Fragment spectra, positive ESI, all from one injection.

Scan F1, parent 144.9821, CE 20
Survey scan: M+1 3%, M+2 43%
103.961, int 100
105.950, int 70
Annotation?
Tentative composition C5H2N2NaS+. A better scan would help confirm this. Much of the strong signal is not assigned to this ion. Retention 13.3 min.

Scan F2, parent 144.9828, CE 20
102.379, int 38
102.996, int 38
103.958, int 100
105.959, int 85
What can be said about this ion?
Tentative composition C5H2N2NaS+. A better scan would help confirm this. Much of the strong signal is not assigned to this ion. Retention 13.3 min.

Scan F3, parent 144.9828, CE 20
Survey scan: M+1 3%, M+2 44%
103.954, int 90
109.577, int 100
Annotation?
Tentative composition C5H2N2NaS+. A better scan would help confirm this. Much of the strong signal is not assigned to this ion. Retention 13.4 min.

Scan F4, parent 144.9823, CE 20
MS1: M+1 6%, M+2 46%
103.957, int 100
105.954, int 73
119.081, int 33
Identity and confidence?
Tentative composition C5H2N2NaS+. A better scan would help confirm this. Much of the strong signal is not assigned to this ion. Retention 13.3 min.

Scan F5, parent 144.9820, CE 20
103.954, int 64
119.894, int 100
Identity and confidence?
Tentative composition C5H2N2NaS+. A better scan would help confirm this. Much of the strong signal is not assigned to this ion. Retention 13.3 min.

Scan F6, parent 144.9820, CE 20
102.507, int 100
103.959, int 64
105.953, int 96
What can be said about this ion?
Tentative composition C5H2N2NaS+. A better scan would help confirm this. Much of the strong signal is not assigned to this ion. Retention 13.3 min.

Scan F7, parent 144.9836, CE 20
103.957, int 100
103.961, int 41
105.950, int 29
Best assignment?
Tentative composition C5H2N2NaS+. A better scan would help confirm this. Much of the strong signal is not assigned to this ion. Retention 13.2 min.

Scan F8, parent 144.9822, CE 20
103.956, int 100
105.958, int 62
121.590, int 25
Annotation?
Tentative composition C5H2N2NaS+. A better scan would help confirm this. Much of the strong signal is not assigned to this ion. Retention 13.3 min.

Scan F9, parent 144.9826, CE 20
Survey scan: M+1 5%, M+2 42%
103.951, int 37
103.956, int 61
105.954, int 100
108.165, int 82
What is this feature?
Likely inorganic or metal-containing ion. (p = 0.80). Retention 13.3 min.

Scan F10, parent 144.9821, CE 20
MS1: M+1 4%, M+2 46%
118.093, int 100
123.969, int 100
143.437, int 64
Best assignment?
Tentative composition C5H2N2NaS+. A better scan would help confirm this. Much of the strong signal is not assigned to this ion. Retention 13.2 min.

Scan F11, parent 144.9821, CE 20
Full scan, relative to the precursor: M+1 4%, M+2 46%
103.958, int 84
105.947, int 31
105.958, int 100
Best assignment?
Tentative composition C5H2N2NaS+. A better scan would help confirm this. Much of the strong signal is not assigned to this ion. Retention 13.2 min.

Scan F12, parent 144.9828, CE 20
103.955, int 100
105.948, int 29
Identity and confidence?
Tentative composition C5H2N2NaS+. A better scan would help confirm this. Much of the strong signal is not assigned to this ion. Retention 13.3 min.

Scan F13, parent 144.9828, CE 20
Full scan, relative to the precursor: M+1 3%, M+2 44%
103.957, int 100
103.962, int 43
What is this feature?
Tentative composition C5H2N2NaS+. A better scan would help confirm this. Much of the strong signal is not assigned to this ion. Retention 13.4 min.

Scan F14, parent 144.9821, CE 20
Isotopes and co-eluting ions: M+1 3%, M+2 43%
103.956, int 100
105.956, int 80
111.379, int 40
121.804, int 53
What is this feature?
Tentative composition C5H2N2NaS+. A better scan would help confirm this. Much of the strong signal is not assigned to this ion. Retention 13.3 min.

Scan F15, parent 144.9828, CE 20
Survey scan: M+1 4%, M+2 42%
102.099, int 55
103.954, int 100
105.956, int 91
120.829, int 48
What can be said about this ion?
Tentative composition C5H2N2NaS+. A better scan would help confirm this. Much of the strong signal is not assigned to this ion. Retention 13.3 min.

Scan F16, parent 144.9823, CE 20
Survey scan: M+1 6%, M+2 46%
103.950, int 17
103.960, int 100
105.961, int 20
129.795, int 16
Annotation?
Tentative composition C5H2N2NaS+. A better scan would help confirm this. Much of the strong signal is not assigned to this ion. Retention 13.3 min.

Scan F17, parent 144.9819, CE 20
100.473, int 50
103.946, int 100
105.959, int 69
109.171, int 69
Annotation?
Tentative composition C5H2N2NaS+. A better scan would help confirm this. Much of the strong signal is not assigned to this ion. Retention 13.3 min.

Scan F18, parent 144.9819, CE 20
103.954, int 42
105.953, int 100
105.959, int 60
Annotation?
Tentative composition C5H2N2NaS+. A better scan would help confirm this. Much of the strong signal is not assigned to this ion. Retention 13.3 min.

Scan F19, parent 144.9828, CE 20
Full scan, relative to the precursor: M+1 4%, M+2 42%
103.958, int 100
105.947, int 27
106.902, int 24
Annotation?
Tentative composition C5H2N2NaS+. A better scan would help confirm this. Much of the strong signal is not assigned to this ion. Retention 13.3 min.

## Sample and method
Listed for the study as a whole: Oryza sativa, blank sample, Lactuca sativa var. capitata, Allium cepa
MS platform: Waters Xevo G2 Q-Tof
Run details: cultivar: Koshihikari; organism: Oryza sativa; tissue: caryopsis
Study: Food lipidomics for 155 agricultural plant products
